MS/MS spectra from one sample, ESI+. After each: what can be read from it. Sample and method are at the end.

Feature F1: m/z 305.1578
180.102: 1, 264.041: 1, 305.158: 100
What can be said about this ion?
The ion is C12H26NaO7+. This ion alone may not settle the call. Energy setting: 20.

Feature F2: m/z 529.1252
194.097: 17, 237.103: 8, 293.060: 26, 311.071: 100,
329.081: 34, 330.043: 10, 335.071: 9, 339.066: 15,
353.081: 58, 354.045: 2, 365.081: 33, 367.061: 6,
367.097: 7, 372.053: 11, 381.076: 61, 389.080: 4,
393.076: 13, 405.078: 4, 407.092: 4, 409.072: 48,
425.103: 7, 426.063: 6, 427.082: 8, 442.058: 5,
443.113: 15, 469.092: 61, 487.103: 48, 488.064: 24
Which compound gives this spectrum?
Ranked ion formulas (unconfirmed): C28H21N2O9+ (92% of fragment height). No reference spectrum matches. Energy setting: 25.

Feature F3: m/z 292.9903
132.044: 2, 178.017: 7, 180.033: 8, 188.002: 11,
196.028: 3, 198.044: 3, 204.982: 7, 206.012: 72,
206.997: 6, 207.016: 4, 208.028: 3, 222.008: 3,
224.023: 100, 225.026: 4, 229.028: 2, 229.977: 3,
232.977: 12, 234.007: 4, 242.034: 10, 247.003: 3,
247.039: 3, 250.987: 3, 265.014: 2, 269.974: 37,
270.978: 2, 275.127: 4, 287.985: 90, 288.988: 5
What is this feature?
Likely metal adduct ion. Energy setting: 20.

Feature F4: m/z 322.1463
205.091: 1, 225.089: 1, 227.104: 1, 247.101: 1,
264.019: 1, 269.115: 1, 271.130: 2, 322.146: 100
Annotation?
Ion formula probably C17H22NO5+. What was isolated is the M+2 isotope of that ion. Energy setting: 10.

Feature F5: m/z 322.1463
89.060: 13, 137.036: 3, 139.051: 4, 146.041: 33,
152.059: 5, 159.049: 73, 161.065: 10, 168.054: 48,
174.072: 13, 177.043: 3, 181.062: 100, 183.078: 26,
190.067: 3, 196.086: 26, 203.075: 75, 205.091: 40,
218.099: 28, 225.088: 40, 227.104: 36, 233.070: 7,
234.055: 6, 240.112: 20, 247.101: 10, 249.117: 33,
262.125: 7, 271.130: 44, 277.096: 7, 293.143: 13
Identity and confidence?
Ion formula probably C17H22NO5+. What was isolated is the M+2 isotope of that ion. Energy setting: 30.

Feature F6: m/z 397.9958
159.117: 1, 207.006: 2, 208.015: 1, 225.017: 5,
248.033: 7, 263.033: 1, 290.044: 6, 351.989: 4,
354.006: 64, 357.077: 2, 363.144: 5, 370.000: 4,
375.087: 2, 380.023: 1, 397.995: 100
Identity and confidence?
Probably not a sample metabolite as such: iron adduct ion, FeC17H12NO7+. A better scan would help confirm this. Energy setting: 10.

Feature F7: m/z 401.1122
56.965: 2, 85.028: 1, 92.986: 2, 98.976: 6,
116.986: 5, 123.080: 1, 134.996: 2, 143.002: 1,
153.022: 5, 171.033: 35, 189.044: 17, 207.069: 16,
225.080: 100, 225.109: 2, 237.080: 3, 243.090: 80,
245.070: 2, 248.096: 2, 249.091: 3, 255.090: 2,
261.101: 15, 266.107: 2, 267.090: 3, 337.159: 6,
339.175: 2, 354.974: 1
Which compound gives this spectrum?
Probably not a sample metabolite as such: calcium adduct ion, CaC16H25O9+. Energy setting: 40.

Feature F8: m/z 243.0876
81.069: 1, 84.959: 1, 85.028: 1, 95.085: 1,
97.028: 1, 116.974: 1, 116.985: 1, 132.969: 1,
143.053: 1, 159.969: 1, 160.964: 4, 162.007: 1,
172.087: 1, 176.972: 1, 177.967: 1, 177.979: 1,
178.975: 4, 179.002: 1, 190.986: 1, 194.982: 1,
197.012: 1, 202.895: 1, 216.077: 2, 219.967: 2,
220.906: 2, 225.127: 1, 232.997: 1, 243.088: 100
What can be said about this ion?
Mass differences fit HCN to 216.077. Small ions: 172.087 C10H10N3+. No formula scored well. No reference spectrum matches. Energy setting: 20.

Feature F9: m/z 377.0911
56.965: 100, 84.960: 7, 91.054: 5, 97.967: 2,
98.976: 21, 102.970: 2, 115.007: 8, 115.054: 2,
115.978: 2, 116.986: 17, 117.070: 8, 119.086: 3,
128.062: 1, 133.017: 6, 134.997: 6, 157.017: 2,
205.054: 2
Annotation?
Probably not a sample metabolite as such: calcium adduct ion, CaC17H21O7+. A better scan would help confirm this. Energy setting: 80.

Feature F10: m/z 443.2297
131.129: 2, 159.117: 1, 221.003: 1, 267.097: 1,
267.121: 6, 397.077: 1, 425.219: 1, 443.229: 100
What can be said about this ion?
The ion is C23H31N4O5+. A better scan would help confirm this. Energy setting: 15.

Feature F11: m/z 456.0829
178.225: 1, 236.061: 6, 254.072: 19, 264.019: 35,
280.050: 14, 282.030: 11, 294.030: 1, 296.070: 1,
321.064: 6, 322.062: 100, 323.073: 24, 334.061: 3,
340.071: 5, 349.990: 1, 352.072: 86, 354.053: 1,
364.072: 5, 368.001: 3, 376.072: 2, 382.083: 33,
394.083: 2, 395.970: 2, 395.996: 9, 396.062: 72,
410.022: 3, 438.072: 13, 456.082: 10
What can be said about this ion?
Mass differences fit H2O to 438.072, C2H4O2 to 396.062, C2H2O3 to 382.083, C6H8O6 to 280.050. No formula scored well. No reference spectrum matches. Energy setting: 15.

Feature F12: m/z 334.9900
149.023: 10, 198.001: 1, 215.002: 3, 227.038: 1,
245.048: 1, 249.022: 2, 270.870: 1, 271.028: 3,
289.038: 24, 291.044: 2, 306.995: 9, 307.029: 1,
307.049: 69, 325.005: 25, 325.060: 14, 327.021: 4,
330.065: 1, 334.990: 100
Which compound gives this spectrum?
Likely metal adduct ion. Energy setting: 15.

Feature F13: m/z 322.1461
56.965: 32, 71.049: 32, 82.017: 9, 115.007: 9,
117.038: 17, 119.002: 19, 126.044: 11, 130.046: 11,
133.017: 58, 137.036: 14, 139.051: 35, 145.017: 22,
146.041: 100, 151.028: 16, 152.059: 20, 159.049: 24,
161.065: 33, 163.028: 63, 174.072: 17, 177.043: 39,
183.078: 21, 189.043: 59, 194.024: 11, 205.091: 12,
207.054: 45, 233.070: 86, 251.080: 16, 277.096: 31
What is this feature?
Probably not a sample metabolite as such: calcium adduct ion, CaC17H25NONa+. Energy setting: 50.

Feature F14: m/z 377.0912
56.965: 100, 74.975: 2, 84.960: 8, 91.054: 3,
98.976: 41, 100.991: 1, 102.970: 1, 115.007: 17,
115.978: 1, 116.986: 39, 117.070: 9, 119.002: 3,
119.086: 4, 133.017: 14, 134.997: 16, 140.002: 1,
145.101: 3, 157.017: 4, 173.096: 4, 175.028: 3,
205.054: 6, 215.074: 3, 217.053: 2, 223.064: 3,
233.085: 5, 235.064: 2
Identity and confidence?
Probably not a sample metabolite as such: calcium adduct ion, CaC17H21O7+. A better scan would help confirm this. Energy setting: 60.

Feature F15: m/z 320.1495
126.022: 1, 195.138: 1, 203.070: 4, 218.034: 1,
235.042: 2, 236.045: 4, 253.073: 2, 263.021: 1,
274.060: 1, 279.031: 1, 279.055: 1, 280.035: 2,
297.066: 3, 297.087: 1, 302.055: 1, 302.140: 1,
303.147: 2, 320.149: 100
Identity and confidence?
Ion formula probably C17H22NO5+. Energy setting: 15.

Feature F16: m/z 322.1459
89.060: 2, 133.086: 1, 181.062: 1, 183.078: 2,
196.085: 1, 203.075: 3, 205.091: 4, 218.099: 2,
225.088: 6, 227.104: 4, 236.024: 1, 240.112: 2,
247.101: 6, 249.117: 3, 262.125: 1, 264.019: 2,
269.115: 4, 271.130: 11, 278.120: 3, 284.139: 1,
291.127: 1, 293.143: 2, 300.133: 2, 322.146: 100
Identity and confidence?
Probably not a sample metabolite as such: calcium adduct ion, CaC17H25NONa+. Energy setting: 15.

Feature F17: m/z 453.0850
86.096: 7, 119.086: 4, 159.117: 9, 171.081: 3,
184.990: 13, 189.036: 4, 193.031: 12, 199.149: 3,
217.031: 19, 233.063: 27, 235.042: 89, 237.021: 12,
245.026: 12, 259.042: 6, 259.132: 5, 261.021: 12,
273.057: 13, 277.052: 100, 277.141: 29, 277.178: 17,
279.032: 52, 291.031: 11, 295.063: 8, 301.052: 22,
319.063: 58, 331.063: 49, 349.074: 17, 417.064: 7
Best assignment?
Mass differences fit C6H10O5 to 291.031, C6H8O6 to 277.052. Small ions: 159.117 C12H15+, 86.096 C5H12N+. Ranked ion formulas (unconfirmed): C18H24NaO8P2+ (96% of fragment height). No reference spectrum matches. Energy setting: 30.

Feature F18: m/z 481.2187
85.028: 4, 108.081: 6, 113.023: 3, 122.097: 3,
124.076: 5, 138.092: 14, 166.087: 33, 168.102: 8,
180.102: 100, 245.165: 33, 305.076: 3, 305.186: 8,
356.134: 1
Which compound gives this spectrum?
Ranked ion formulas (unconfirmed): C23H33N2O9+ (96% of fragment height). If C23H33N2O9+: fragment formulas: 305.186 C17H25N2O3+, 245.165 C15H21N2O+, 180.102 C10H14NO2+, 168.102 C9H14NO2+, 166.087 C9H12NO2+, 138.092 C8H12NO+, 124.076 C7H10NO+, 108.081 C7H10N+, 85.028 C4H5O2+. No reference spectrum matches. Energy setting: 40.

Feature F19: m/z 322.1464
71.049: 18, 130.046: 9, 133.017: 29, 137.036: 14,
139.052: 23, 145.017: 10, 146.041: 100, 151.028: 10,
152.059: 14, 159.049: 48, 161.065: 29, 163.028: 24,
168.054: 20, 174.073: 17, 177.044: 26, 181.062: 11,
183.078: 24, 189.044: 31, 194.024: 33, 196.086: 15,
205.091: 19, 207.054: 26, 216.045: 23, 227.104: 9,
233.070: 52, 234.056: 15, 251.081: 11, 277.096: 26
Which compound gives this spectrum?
Ion formula probably C17H22NO5+. What was isolated is the M+2 isotope of that ion. Energy setting: 40.

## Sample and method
Species named by the depositors: Homo sapiens
Data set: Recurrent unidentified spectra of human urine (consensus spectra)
